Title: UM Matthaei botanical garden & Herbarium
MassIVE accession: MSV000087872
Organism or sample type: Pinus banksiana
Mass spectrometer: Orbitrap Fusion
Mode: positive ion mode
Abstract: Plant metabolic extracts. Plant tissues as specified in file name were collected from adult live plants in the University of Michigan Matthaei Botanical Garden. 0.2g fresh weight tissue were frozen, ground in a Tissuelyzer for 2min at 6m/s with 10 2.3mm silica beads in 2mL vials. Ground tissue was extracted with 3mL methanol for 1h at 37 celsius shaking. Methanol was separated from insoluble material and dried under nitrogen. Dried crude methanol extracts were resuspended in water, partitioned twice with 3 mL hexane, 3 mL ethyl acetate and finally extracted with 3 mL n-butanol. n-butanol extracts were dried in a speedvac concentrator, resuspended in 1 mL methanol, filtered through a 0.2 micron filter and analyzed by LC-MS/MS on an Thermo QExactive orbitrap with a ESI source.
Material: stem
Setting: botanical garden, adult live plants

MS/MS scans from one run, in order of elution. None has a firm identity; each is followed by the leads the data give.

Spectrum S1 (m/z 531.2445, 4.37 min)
productMz=247.1331, height=999, ion=C15H19O3+
productMz=149.0601, height=347, ion=C9H9O2+
productMz=409.1865, height=283, ion=C21H29O8+
productMz=217.1228, height=275, ion=C14H17O2+
productMz=141.0911, height=243, ion=C8H13O2+
productMz=391.1742, height=206
productMz=85.0654, height=185, ion=C5H9O+
productMz=331.0997, height=179
productMz=265.1436, height=167, ion=C15H21O4+
productMz=223.0937, height=154
productMz=229.1236, height=141, ion=C15H17O2+
productMz=219.1383, height=140, ion=C14H19O2+
productMz=147.0803, height=72, ion=C10H11O+
productMz=121.0286, height=66, ion=C7H5O2+
productMz=118.0866, height=64
productMz=127.0391, height=57, ion=C6H7O3+
productMz=85.0291, height=53, ion=C4H5O2+
productMz=414.2112, height=52
productMz=201.1283, height=50, ion=C14H17O+
productMz=123.0809, height=44, ion=C8H11O+
productMz=125.0963, height=44, ion=C8H13O+
productMz=379.0965, height=43
productMz=81.0703, height=38
productMz=111.0808, height=35
productMz=449.3869, height=34
productMz=159.8662, height=34
productMz=173.1330, height=32
productMz=253.7908, height=32
Assignment: C25H39O12+; most likely C25H38O12 as [M+H]+. No structure assigned. (p = 0.82)

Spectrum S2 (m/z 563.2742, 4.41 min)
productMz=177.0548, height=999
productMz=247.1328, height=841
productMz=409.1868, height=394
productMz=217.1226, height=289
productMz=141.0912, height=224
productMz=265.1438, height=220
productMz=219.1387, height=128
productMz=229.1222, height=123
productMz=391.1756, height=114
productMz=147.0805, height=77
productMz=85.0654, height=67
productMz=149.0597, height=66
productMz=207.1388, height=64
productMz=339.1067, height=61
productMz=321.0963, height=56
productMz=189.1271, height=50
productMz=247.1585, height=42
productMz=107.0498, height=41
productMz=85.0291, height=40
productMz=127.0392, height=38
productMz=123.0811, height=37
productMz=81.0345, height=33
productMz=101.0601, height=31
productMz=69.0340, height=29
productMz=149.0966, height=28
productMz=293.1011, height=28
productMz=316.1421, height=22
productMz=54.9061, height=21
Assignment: By mass alone: 141.0912 C8H13O2+, 85.0654 C5H9O+. Tentative formulas, best first: C24H43N4O9S+ (score 0.09, explains 100%).

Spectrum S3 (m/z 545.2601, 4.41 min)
productMz=247.1331, height=999, ion=C15H19O3+
productMz=217.1226, height=354, ion=C14H17O2+
productMz=231.1381, height=304, ion=C15H19O2+
productMz=409.1867, height=273, ion=C21H29O8+
productMz=141.0912, height=271, ion=C8H13O2+
productMz=229.1225, height=223, ion=C15H17O2+
productMz=265.1443, height=213, ion=C15H21O4+
productMz=391.1764, height=207
productMz=149.0597, height=179, ion=C9H9O2+
productMz=219.1383, height=168, ion=C14H19O2+
productMz=177.0550, height=166, ion=C10H9O3+
productMz=85.0290, height=123, ion=C4H5O2+
productMz=85.0654, height=99, ion=C5H9O+
productMz=147.0806, height=97, ion=C10H11O+
productMz=201.1278, height=93, ion=C14H17O+
productMz=545.2598, height=79, ion=precursor
productMz=393.1915, height=79, ion=C21H29O7+
productMz=107.0494, height=71, ion=C7H7O+
productMz=123.0805, height=71, ion=C8H11O+
productMz=125.0962, height=64, ion=C8H13O+
productMz=203.1438, height=63, ion=C14H19O+
productMz=189.1277, height=59, ion=C13H17O+
productMz=127.0390, height=52, ion=C6H7O3+
productMz=97.0287, height=41, ion=C5H5O2+
productMz=83.0498, height=40, ion=C5H7O+
productMz=383.1476, height=38
productMz=137.0596, height=35
productMz=130.9775, height=34
Assignment: C26H41O12+; most likely C26H40O12 as [M+H]+. No structure assigned. (p = 0.85)

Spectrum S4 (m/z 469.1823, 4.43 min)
productMz=307.1288, height=999, ion=C15H19N2O5+
productMz=325.1397, height=858, ion=C15H21N2O6+
productMz=191.0817, height=543, ion=C10H11N2O2+
productMz=433.1608, height=269, ion=C21H25N2O8+ (loss of 2 H2O)
productMz=415.1499, height=262, ion=C21H23N2O7+ (loss of 3 H2O)
productMz=451.1711, height=228, ion=C21H27N2O9+ (loss of H2O)
productMz=331.1290, height=191, ion=C17H19N2O5+
productMz=289.1182, height=159, ion=C15H17N2O4+
productMz=349.1398, height=157, ion=C17H21N2O6+
productMz=397.1384, height=139, ion=C21H21N2O6+ (loss of H8O4)
productMz=81.0341, height=130, ion=C5H5O+
productMz=389.1708, height=87, ion=C20H25N2O6+ (loss of CH4O4)
productMz=109.0288, height=68, ion=C6H5O2+
productMz=99.0444, height=57, ion=C5H7O2+
productMz=83.0497, height=56, ion=C5H7O+
productMz=127.0389, height=52, ion=C6H7O3+
productMz=371.1604, height=50, ion=C20H23N2O5+ (loss of CH6O5)
productMz=175.0870, height=44, ion=C10H11N2O+
productMz=271.1078, height=30
productMz=117.0549, height=26
Assignment: Ion formula probably C21H29N2O10+. (p = 0.85)

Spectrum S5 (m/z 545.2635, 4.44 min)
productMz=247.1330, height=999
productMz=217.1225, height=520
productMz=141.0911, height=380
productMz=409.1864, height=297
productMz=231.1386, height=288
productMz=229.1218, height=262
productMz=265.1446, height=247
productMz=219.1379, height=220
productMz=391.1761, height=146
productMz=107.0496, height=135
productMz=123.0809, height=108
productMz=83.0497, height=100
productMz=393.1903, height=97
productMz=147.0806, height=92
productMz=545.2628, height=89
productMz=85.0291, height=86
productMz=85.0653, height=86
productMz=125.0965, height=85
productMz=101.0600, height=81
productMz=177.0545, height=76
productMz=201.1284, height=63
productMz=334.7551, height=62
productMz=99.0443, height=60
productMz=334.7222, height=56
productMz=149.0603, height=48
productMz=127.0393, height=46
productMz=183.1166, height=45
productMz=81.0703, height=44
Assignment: By mass alone: 125.0965 C8H13O+, 123.0809 C8H11O+, 107.0496 C7H7O+, 101.0600 C5H9O2+, 99.0443 C5H7O2+, 85.0653 C5H9O+, 85.0291 C4H5O2+, 83.0497 C5H7O+.

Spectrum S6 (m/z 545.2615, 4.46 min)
productMz=247.1329, height=999, ion=C15H19O3+
productMz=217.1224, height=411, ion=C14H17O2+
productMz=409.1862, height=279, ion=C21H29O8+
productMz=141.0913, height=250, ion=C8H13O2+
productMz=265.1436, height=218, ion=C15H21O4+
productMz=229.1223, height=214, ion=C15H17O2+
productMz=149.0597, height=185, ion=C9H9O2+
productMz=219.1379, height=177, ion=C14H19O2+
productMz=391.1755, height=169
productMz=85.0290, height=106, ion=C4H5O2+
productMz=85.0654, height=101, ion=C5H9O+
productMz=201.1281, height=77, ion=C14H17O+
productMz=147.0807, height=74, ion=C10H11O+
productMz=107.0495, height=71, ion=C7H7O+
productMz=101.0601, height=62, ion=C5H9O2+
productMz=123.0807, height=56, ion=C8H11O+
productMz=125.0966, height=40, ion=C8H13O+
productMz=171.1168, height=31
productMz=199.1127, height=30
productMz=189.1289, height=29
productMz=373.1625, height=29
productMz=173.1324, height=26
productMz=121.0290, height=26
productMz=137.0597, height=25
productMz=191.0705, height=25
productMz=109.0286, height=24
productMz=95.0859, height=23
productMz=81.0342, height=22
Assignment: C26H41O12+; most likely C26H40O12 as [M+H]+. No structure assigned. (p = 0.86)

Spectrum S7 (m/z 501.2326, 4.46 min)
productMz=247.1329, height=999, ion=C15H19O3+
productMz=217.1227, height=531, ion=C14H17O2+
productMz=141.0912, height=510, ion=C8H13O2+
productMz=409.1863, height=428, ion=C21H29O8+ (loss of C3H8O3)
productMz=501.2346, height=423, ion=precursor
productMz=177.0547, height=277, ion=C10H9O3+
productMz=149.0598, height=161, ion=C9H9O2+
productMz=229.1222, height=148, ion=C15H17O2+
productMz=147.0804, height=146, ion=C10H11O+
productMz=85.0655, height=139, ion=C5H9O+
productMz=85.0290, height=138, ion=C4H5O2+
productMz=317.0847, height=129
productMz=219.1384, height=125, ion=C14H19O2+
productMz=391.1759, height=111, ion=C21H27O7+
productMz=265.1442, height=109, ion=C15H21O4+
productMz=339.1215, height=98
productMz=123.0806, height=80, ion=C8H11O+
productMz=335.0982, height=66, ion=C13H19O10+
productMz=107.0496, height=66, ion=C7H7O+
productMz=321.0980, height=58
productMz=137.0600, height=51, ion=C8H9O2+
productMz=101.0603, height=47, ion=C5H9O2+
productMz=127.0392, height=47, ion=C6H7O3+
productMz=105.0704, height=44, ion=C8H9+
productMz=243.9051, height=43
productMz=125.0967, height=42, ion=C8H13O+
productMz=304.3632, height=41
productMz=127.9041, height=41
Assignment: Ion formula probably C24H37O11+. (p = 0.51)

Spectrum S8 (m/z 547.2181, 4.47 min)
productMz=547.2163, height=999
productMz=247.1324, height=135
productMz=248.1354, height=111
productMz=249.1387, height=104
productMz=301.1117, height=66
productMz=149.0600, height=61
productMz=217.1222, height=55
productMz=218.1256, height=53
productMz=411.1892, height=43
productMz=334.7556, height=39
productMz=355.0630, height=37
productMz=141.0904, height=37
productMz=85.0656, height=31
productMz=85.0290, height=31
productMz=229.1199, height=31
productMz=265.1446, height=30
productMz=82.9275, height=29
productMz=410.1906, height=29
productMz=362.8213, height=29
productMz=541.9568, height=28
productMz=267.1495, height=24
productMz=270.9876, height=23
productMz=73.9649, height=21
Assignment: By mass alone: 85.0656 C5H9O+, 85.0290 C4H5O2+.

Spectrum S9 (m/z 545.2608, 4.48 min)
productMz=247.1330, height=999, ion=C15H19O3+
productMz=217.1225, height=341, ion=C14H17O2+
productMz=149.0599, height=321, ion=C9H9O2+
productMz=409.1860, height=280, ion=C21H29O8+
productMz=141.0911, height=226, ion=C8H13O2+
productMz=219.1380, height=162, ion=C14H19O2+
productMz=85.0655, height=157, ion=C5H9O+
productMz=391.1754, height=154
productMz=265.1439, height=151, ion=C15H21O4+
productMz=229.1226, height=107, ion=C15H17O2+
productMz=123.0807, height=62, ion=C8H11O+
productMz=85.0289, height=56, ion=C4H5O2+
productMz=147.0808, height=51, ion=C10H11O+
productMz=121.0285, height=50, ion=C7H5O2+
productMz=201.1275, height=48, ion=C14H17O+
productMz=101.0603, height=47, ion=C5H9O2+
productMz=107.0497, height=44, ion=C7H7O+
productMz=199.1125, height=33
productMz=545.2553, height=28, ion=precursor
productMz=83.0497, height=24
productMz=81.0704, height=24
productMz=121.0650, height=21
productMz=81.0340, height=21
Assignment: C26H41O12+; most likely C26H40O12 as [M+H]+. No structure assigned. (p = 0.86)

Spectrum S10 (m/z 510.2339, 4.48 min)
productMz=301.1436, height=999, ion=C18H21O4+
productMz=283.1332, height=289, ion=C18H19O3+
productMz=153.1276, height=212, ion=C10H17O+
productMz=177.0912, height=198, ion=C11H13O2+
productMz=255.1017, height=171, ion=C16H15O3+
productMz=159.0806, height=142, ion=C11H11O+
productMz=137.0599, height=71, ion=C8H9O2+
productMz=257.1176, height=68, ion=C16H17O3+
productMz=151.0753, height=62, ion=C9H11O2+
productMz=85.0290, height=61, ion=C4H5O2+
productMz=145.0497, height=45, ion=C6H9O4+
productMz=131.0494, height=35
productMz=269.1174, height=29
productMz=347.1427, height=26
productMz=252.0936, height=26
productMz=127.0391, height=24
productMz=97.0287, height=20
Assignment: Tentatively COc1cc(C2Oc3c(OC)cc(CCCO)cc3C2COC2OC(CO)C(O)C2O)ccc1O or a related isomer (C25H32O10, [M+NH4]+). (p = 0.52)

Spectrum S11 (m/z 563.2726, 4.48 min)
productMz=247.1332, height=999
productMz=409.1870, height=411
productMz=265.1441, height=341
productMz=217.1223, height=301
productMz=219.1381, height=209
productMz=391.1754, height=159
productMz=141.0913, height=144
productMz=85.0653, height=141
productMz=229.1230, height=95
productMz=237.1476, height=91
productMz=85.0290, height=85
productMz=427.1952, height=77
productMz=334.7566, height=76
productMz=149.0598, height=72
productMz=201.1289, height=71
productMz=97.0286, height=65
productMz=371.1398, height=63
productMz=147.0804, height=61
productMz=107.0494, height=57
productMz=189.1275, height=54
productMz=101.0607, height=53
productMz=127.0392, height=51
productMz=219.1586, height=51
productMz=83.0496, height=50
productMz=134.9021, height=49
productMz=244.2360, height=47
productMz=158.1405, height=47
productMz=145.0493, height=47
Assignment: By mass alone: 141.0913 C8H13O2+, 127.0392 C6H7O3+, 107.0494 C7H7O+, 97.0286 C5H5O2+, 85.0653 C5H9O+, 85.0290 C4H5O2+.

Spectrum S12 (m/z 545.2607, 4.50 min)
productMz=247.1328, height=999, ion=C15H19O3+
productMz=409.1862, height=275, ion=C21H29O8+
productMz=217.1223, height=268, ion=C14H17O2+
productMz=141.0914, height=253, ion=C8H13O2+
productMz=149.0597, height=253, ion=C9H9O2+
productMz=219.1380, height=189, ion=C14H19O2+
productMz=265.1448, height=176, ion=C15H21O4+
productMz=85.0656, height=127, ion=C5H9O+
productMz=229.1223, height=122, ion=C15H17O2+
productMz=127.0754, height=117, ion=C7H11O2+
productMz=201.1279, height=102, ion=C14H17O+
productMz=391.1758, height=92
productMz=85.0293, height=91, ion=C4H5O2+
productMz=545.2618, height=75, ion=precursor
productMz=107.0495, height=71, ion=C7H7O+
productMz=121.0647, height=70, ion=C8H9O+
productMz=137.0597, height=69, ion=C8H9O2+
productMz=83.0498, height=65, ion=C5H7O+
productMz=203.1432, height=60, ion=C14H19O+
productMz=105.0704, height=58, ion=C8H9+
productMz=147.0801, height=47, ion=C10H11O+
productMz=127.0388, height=47, ion=C6H7O3+
productMz=198.7730, height=42
productMz=103.0550, height=40
productMz=133.0646, height=39
productMz=171.1159, height=38
productMz=165.0903, height=37
productMz=58.9580, height=30
Assignment: C26H41O12+; most likely C26H40O12 as [M+H]+. No structure assigned. (p = 0.85)

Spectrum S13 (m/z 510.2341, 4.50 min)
productMz=301.1436, height=999, ion=C18H21O4+
productMz=153.1275, height=291, ion=C10H17O+
productMz=283.1330, height=265, ion=C18H19O3+
productMz=177.0912, height=194, ion=C11H13O2+
productMz=255.1020, height=165, ion=C16H15O3+
productMz=159.0804, height=164, ion=C11H11O+
productMz=85.0290, height=113, ion=C4H5O2+
productMz=137.0597, height=82, ion=C8H9O2+
productMz=257.1168, height=67, ion=C16H17O3+
productMz=145.0496, height=57, ion=C6H9O4+
productMz=151.0753, height=56, ion=C9H11O2+
productMz=163.0757, height=48, ion=C10H11O2+
productMz=131.0495, height=44, ion=C9H7O+
productMz=135.1171, height=44, ion=C10H15+
productMz=219.1017, height=36
productMz=127.0391, height=28
productMz=97.0289, height=28
productMz=189.0905, height=26
productMz=71.0499, height=25
productMz=133.0496, height=24
productMz=252.0944, height=23
Assignment: Tentatively COc1cc(C2Oc3c(OC)cc(CCCO)cc3C2COC2OC(CO)C(O)C2O)ccc1O or a related isomer (C25H32O10, [M+NH4]+). (p = 0.52)

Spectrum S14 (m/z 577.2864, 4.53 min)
productMz=205.1588, height=999, ion=C14H21O+
productMz=233.1537, height=875, ion=C15H21O2+
productMz=187.1483, height=705, ion=C14H19+
productMz=395.2064, height=256, ion=C21H31O7+
productMz=145.1014, height=239, ion=C11H13+
productMz=251.1646, height=213, ion=C15H23O3+
productMz=263.1273, height=129, ion=C15H19O4+
productMz=215.1430, height=122, ion=C15H19O+
productMz=377.1956, height=112
productMz=85.0654, height=110, ion=C5H9O+
productMz=131.0859, height=97, ion=C10H11+
productMz=147.1171, height=77, ion=C11H15+
productMz=111.0807, height=71, ion=C7H11O+
productMz=577.2948, height=56
productMz=105.0702, height=55, ion=C8H9+
productMz=159.1172, height=47, ion=C12H15+
productMz=245.1167, height=47, ion=C15H17O3+
productMz=177.1642, height=46, ion=C13H21+
productMz=121.1014, height=40
productMz=197.1322, height=40
productMz=95.0860, height=37
productMz=125.0965, height=36
productMz=109.0289, height=35
productMz=69.0342, height=29
productMz=233.1773, height=29
productMz=177.0916, height=28
productMz=107.0857, height=28
productMz=81.0343, height=27
Assignment: Ion formula probably C27H45O13+. (p = 0.79)

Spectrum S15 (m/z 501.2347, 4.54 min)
productMz=247.1328, height=999, ion=C15H19O3+
productMz=409.1857, height=860, ion=C21H29O8+ (loss of C3H8O3)
productMz=317.0847, height=441
productMz=149.0599, height=299, ion=C9H9O2+
productMz=141.0910, height=273, ion=C8H13O2+
productMz=217.1224, height=216, ion=C14H17O2+
productMz=85.0652, height=195, ion=C5H9O+
productMz=219.1377, height=151, ion=C14H19O2+
productMz=177.0549, height=120, ion=C10H9O3+
productMz=191.1068, height=107, ion=C12H15O2+
productMz=229.1232, height=97, ion=C15H17O2+
productMz=85.0289, height=96, ion=C4H5O2+
productMz=265.1435, height=88, ion=C15H21O4+
productMz=289.1430, height=81, ion=C17H21O4+
productMz=207.0990, height=73
productMz=163.1120, height=65, ion=C11H15O+
productMz=335.0952, height=65
productMz=471.1845, height=57, ion=C22H31O11+ (loss of C2H6)
productMz=391.1749, height=52, ion=C21H27O7+
productMz=123.0806, height=49, ion=C8H11O+
productMz=339.1805, height=47, ion=C18H27O6+
productMz=147.0806, height=47, ion=C10H11O+
productMz=201.1275, height=46, ion=C14H17O+
productMz=101.0599, height=41, ion=C5H9O2+
productMz=107.0499, height=39
productMz=81.0705, height=36
productMz=381.1930, height=35
productMz=127.0384, height=34
Assignment: Ion formula probably C24H37O11+. (p = 0.51)

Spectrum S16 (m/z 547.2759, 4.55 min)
productMz=205.1588, height=999, ion=C14H21O+
productMz=233.1537, height=864, ion=C15H21O2+
productMz=187.1482, height=758, ion=C14H19+
productMz=395.2065, height=246, ion=C21H31O7+
productMz=145.1013, height=239, ion=C11H13+
productMz=251.1642, height=222, ion=C15H23O3+
productMz=215.1431, height=158, ion=C15H19O+
productMz=377.1961, height=126
productMz=85.0654, height=107, ion=C5H9O+
productMz=147.1169, height=96, ion=C11H15+
productMz=131.0856, height=91, ion=C10H11+
productMz=111.0807, height=57, ion=C7H11O+
productMz=159.1171, height=54, ion=C12H15+
productMz=177.1639, height=49, ion=C13H21+
productMz=350.1355, height=47
productMz=107.0858, height=43, ion=C8H11+
productMz=197.1325, height=39
productMz=125.0962, height=38
productMz=95.0859, height=38
productMz=81.0703, height=35
productMz=105.0702, height=33
productMz=367.2108, height=33
productMz=177.0912, height=30
productMz=93.0703, height=28
productMz=127.0392, height=26
productMz=213.0761, height=26
productMz=109.0288, height=26
productMz=121.1016, height=23
Assignment: Ion formula probably C26H43O12+. (p = 0.81)

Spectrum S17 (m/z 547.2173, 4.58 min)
productMz=547.2156, height=999, ion=precursor
productMz=205.1589, height=139, ion=C14H21O+
productMz=233.1538, height=122, ion=C15H21O2+
productMz=187.1483, height=100, ion=C14H19+
productMz=395.2072, height=36, ion=C21H31O7+
productMz=350.1339, height=35, ion=C16H23NaO7+•
productMz=145.1015, height=30, ion=C11H13+
productMz=251.1642, height=27, ion=C15H23O3+
productMz=215.1431, height=19, ion=C15H19O+
productMz=377.1960, height=15, ion=C21H29O6+
productMz=85.0654, height=14, ion=C5H9O+
productMz=131.0858, height=13, ion=C10H11+
productMz=147.1170, height=12, ion=C11H15+
productMz=177.1642, height=8, ion=C13H21+
productMz=401.1557, height=8, ion=C20H26NaO7+
productMz=159.1173, height=7, ion=C12H15+
productMz=111.0807, height=6, ion=C7H11O+
productMz=105.0702, height=6, ion=C8H9+
productMz=125.0963, height=6, ion=C8H13O+
productMz=95.0861, height=6, ion=C7H11+
productMz=197.1324, height=5
productMz=107.0858, height=5
Assignment: Ion formula probably C26H36NaO11+. This ion alone may not settle the call. (p = 0.50)

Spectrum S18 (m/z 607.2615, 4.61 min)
productMz=263.1280, height=999, ion=C15H19O4+
productMz=281.1386, height=334, ion=C15H21O5+
productMz=245.1176, height=286, ion=C15H17O3+
productMz=235.1331, height=244, ion=C14H19O3+
productMz=217.1224, height=160, ion=C14H17O2+
productMz=121.1015, height=136, ion=C9H13+
productMz=407.1707, height=104
productMz=115.0393, height=93, ion=C5H7O3+
productMz=425.1809, height=68, ion=C21H29O9+
productMz=105.0703, height=49, ion=C8H9+
productMz=389.1617, height=42
productMz=167.1066, height=41, ion=C10H15O2+
productMz=379.1755, height=38
productMz=189.1276, height=31
productMz=470.1927, height=31
productMz=149.0964, height=30
productMz=127.0393, height=28
productMz=444.2142, height=24
productMz=97.0291, height=21
Assignment: C27H43O15+; most likely C27H42O15 as [M+H]+. No structure assigned. (p = 0.75)

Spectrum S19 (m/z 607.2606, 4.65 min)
productMz=263.1279, height=999, ion=C15H19O4+
productMz=281.1384, height=350, ion=C15H21O5+
productMz=245.1174, height=294, ion=C15H17O3+
productMz=235.1331, height=221, ion=C14H19O3+
productMz=217.1222, height=178, ion=C14H17O2+
productMz=407.1698, height=132
productMz=121.1012, height=100, ion=C9H13+
productMz=425.1813, height=66, ion=C21H29O9+
productMz=115.0395, height=56, ion=C5H7O3+
productMz=379.1756, height=46, ion=C20H27O7+
productMz=189.1279, height=44, ion=C13H17O+
productMz=127.0393, height=38
productMz=105.0703, height=36
productMz=389.1589, height=32
productMz=149.0965, height=31
productMz=444.2135, height=28
Assignment: C27H43O15+; most likely C27H42O15 as [M+H]+. No structure assigned. (p = 0.75)
